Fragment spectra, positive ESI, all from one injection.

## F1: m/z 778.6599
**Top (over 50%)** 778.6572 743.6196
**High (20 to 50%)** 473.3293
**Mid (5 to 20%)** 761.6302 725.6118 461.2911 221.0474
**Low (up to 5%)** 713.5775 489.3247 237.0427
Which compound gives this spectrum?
Mass differences fit NH3 to 761.6302, H2O + NH3 to 743.6196. Formula: undetermined. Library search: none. RT 1057 s.

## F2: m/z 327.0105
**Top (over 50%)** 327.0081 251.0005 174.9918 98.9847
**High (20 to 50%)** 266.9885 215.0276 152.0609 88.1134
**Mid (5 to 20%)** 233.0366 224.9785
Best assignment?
C9H19Cl3O4P+; most likely C9H18Cl3O4P as [M+H]+. No structure assigned. RT 928 s.

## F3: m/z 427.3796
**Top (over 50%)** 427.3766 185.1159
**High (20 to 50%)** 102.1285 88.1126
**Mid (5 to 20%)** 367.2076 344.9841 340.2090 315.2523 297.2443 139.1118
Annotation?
Small ions: 102.1285 C6H16N+, 88.1126 C5H14N+. Formula: undetermined. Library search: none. RT 806 s.

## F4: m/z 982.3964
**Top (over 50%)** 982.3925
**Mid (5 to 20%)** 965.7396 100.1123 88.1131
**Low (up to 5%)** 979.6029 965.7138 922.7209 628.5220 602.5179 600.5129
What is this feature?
Small ions: 100.1123 C6H14N+, 88.1131 C5H14N+. Formula: undetermined. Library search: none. RT 626 s.

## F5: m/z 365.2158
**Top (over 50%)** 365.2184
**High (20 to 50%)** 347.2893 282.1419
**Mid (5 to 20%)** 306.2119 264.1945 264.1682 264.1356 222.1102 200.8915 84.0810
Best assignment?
Small ions: 84.0810 C5H10N+. Formula: undetermined. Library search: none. RT 1078 s.

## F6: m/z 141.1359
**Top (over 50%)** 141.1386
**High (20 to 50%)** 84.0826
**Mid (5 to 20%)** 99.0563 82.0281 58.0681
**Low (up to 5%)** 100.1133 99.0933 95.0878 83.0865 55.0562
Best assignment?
Formula: undetermined. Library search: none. RT 820 s.

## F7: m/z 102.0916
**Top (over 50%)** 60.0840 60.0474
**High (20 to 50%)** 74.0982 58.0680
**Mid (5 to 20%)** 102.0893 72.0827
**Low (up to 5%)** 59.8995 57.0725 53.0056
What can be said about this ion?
Best ion formula, uncertain: C5H12NO+. Much of the strong signal is not assigned to this ion. RT 1000 s.

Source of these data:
Source: Homo sapiens
Study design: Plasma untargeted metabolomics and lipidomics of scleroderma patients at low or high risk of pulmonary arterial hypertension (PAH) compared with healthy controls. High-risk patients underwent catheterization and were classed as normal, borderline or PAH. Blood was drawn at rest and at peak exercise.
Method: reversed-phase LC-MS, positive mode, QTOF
Clinical group: scleroderma with PAH
Treatment: peak exercise
Material: plasma
Dataset: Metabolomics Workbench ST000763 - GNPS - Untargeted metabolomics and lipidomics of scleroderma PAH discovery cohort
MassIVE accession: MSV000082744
